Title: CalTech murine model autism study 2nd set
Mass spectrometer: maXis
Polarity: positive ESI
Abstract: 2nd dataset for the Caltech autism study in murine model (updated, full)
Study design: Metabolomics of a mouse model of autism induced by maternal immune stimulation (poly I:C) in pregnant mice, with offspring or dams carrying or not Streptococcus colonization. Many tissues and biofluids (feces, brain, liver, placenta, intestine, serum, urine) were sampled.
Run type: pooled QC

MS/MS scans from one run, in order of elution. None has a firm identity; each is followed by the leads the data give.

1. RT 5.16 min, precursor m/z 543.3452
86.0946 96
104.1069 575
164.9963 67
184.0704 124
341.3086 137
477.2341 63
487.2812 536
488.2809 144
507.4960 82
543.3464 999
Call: Neutral losses: C4H8 to 487.2812.

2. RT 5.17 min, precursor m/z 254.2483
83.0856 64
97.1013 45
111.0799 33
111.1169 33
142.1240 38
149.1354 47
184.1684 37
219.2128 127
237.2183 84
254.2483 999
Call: Tentatively the lipid FA 16:1 amide (C16H31NO, [M+H]+).
Annotated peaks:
83.0856 = C6H11+
97.1013 = C7H13+
111.0799 = C7H11O+
111.1169 = C8H15+
142.1240 = C8H16NO+
219.2128 = C16H27+
254.2483 = precursor

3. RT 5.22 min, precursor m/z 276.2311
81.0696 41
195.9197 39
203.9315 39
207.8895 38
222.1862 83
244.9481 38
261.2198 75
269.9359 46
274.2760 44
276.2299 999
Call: Ion formula probably C16H31NNaO+. Another ion of the same compound would help confirm this.

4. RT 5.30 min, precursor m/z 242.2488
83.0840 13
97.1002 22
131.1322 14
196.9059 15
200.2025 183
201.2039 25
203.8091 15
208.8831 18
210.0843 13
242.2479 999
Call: Ion C15H32NO+, likely [M+H]+ of C15H31NO; structure open.
Chance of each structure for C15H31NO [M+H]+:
21% N-propyldodecanamide, CCCCCCCCCCCC(=O)NCCC
79% not listed
Annotated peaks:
97.1002 = C7H13+
200.2025 = C12H26NO+
242.2479 = precursor

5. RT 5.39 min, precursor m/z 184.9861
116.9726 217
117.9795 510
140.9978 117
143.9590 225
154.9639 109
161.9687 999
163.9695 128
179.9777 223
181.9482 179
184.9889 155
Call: Reads as inorganic or metal-containing ion.

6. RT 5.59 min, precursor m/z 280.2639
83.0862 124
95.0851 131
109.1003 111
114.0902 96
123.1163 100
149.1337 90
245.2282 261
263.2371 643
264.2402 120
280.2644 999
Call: Probably FA 18:2 amide, C18H33NO, as [M+H]+.
Annotated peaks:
83.0862 = C6H11+
95.0851 = C7H11+
109.1003 = C8H13+
123.1163 = C9H15+
149.1337 = C11H17+
245.2282 = C18H29+
263.2371 = C18H31O+
280.2644 = precursor

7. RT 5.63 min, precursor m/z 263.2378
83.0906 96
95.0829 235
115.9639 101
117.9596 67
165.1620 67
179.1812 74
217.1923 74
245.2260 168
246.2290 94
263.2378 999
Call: Ion formula C18H31O+; adduct and structure open.

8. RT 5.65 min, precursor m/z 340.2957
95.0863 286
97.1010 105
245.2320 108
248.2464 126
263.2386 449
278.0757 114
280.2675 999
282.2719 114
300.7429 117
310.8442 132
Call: No confident match or formula.

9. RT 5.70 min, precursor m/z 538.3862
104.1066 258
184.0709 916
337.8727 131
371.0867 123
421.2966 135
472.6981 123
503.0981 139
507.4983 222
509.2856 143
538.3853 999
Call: Ion C27H57NO7P+, likely [M+H]+ of C27H56NO7P; structure open.

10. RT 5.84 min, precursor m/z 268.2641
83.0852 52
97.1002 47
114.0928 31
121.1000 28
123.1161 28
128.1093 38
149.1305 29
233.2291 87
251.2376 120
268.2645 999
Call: Tentatively the lipid FA 17:1 amide (C17H33NO, [M+H]+).
Annotated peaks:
83.0852 = C6H11+
97.1002 = C7H13+
123.1161 = C9H15+
251.2376 = C17H31O+
268.2645 = precursor

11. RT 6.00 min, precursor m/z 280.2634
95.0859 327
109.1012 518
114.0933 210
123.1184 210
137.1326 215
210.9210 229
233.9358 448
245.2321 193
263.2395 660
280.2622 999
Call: Tentatively the lipid FA 18:2 amide (C18H33NO, [M+H]+).

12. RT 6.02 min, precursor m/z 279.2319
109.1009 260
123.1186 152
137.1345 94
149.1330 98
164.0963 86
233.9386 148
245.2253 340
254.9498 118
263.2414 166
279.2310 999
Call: Ion formula C18H31O2+; adduct and structure open.

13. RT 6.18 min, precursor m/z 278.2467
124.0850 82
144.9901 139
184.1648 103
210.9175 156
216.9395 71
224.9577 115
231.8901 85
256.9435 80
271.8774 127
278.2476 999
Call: Ion formula probably C16H33NNaO+. Another ion of the same compound would help confirm this.

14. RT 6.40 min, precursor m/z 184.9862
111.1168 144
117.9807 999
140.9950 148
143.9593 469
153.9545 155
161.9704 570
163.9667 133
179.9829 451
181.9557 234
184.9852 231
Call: Reads as inorganic or metal-containing ion.

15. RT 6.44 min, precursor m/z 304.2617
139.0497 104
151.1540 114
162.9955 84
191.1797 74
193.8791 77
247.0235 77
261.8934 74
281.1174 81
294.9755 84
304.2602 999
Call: Ion formula C18H35NNaO+; adduct and structure open. Another ion of the same compound would help confirm this.

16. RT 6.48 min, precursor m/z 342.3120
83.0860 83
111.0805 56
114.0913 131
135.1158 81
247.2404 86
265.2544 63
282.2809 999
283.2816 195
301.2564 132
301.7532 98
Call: Ranked ion formulas (unconfirmed): C19H40N3O2+ 0.15.

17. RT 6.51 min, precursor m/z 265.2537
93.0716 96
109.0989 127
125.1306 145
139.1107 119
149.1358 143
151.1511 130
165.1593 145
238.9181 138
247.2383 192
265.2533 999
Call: Ion formula C18H33O+; adduct and structure open.

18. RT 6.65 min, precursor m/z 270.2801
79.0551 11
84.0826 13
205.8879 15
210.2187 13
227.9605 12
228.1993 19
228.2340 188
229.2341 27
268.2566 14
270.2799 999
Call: Ion C17H36NO+, likely [M+H]+ of C17H35NO; structure open.
Annotated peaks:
79.0551 = C6H7+
228.2340 = C14H30NO+
270.2799 = precursor

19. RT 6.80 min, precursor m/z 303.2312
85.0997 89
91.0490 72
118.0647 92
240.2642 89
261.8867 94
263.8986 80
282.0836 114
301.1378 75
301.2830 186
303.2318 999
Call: Ion formula C18H32NaO2+; adduct and structure open. Another ion of the same compound would help confirm this.

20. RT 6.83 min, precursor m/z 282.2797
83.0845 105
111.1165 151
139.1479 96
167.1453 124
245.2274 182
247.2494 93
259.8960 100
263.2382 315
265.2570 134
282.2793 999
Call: Ion formula probably C18H36NO+.

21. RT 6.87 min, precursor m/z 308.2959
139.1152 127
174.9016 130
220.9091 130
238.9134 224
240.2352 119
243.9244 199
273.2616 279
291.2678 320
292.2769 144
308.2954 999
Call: Ion formula probably C20H38NO+.

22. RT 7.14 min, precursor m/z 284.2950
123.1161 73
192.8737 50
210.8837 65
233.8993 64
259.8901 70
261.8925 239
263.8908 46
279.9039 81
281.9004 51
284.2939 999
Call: Ion formula probably C18H38NO+.

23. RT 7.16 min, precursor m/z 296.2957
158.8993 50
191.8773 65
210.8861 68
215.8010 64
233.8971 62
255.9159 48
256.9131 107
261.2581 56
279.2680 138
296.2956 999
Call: Ion formula probably C19H38NO+.

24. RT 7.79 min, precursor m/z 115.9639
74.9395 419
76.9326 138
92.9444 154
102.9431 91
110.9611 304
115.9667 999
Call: Reads as inorganic or metal-containing ion.

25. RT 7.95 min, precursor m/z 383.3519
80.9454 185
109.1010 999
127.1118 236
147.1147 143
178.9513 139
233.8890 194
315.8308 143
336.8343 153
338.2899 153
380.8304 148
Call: Ion formula probably C24H47O3+. Some main peaks are unassigned, so the spectrum may be mixed.

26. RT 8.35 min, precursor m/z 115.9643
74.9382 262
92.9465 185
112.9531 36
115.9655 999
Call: Reads as inorganic or metal-containing ion. A better scan would help confirm this.

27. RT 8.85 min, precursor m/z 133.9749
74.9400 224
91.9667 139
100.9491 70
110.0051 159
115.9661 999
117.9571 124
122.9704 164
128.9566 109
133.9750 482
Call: Reads as inorganic or metal-containing ion.

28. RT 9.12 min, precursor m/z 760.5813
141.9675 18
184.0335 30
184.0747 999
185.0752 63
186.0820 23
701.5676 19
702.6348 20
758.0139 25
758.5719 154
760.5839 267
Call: Ion C42H83NO8P+, likely [M+H]+ of C42H82NO8P; structure open. Class: Glycerophospholipids.

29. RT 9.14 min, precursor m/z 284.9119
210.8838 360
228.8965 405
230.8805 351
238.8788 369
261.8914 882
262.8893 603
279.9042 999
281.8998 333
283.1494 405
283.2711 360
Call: Neutral losses: 3 H2O to 230.8805.

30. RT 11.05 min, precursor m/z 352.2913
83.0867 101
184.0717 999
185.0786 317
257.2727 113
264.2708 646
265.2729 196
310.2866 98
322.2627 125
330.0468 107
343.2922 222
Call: Unknown.

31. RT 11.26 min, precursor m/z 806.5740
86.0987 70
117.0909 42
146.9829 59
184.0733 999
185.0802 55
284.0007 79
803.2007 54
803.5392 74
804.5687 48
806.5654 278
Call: Ion C46H81NO8P+, likely [M+H]+ of C46H80NO8P; structure open. Class: Glycerophospholipids.
Annotated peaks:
117.0909 = C6H13O2+
184.0733 = C5H15NO4P+
185.0802 = C9H13O4+
806.5654 = precursor

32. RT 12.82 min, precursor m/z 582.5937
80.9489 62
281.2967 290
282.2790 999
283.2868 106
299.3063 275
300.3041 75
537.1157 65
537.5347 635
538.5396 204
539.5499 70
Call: Tentatively N-[2-(hexadecanoylamino)ethyl]octadecanamide, CCCCCCCCCCCCCCCCCC(=O)NCCNC(=O)CCCCCCCCCCCCCCC or a related isomer (C36H72N2O2, [M+NH4]+).
Chance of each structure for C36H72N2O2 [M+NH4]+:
68% N-[2-(hexadecanoylamino)ethyl]octadecanamide, CCCCCCCCCCCCCCCCCC(=O)NCCNC(=O)CCCCCCCCCCCCCCC
32% not listed
Annotated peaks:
281.2967 = C18H37N2+
282.2790 = C18H36NO+
299.3063 = C18H39N2O+
537.5347 = C34H69N2O2+
539.5499 = C34H71N2O2+

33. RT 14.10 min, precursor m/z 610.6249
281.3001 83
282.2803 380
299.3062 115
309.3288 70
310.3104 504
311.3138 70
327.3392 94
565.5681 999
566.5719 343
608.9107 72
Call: Neutral losses: C2H7N to 565.5681. Ranked ion formulas (unconfirmed): C38H80N3O2+ 0.42.

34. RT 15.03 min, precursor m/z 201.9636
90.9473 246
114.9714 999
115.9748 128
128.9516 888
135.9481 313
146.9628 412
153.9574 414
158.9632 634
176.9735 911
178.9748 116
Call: Reads as inorganic or metal-containing ion.
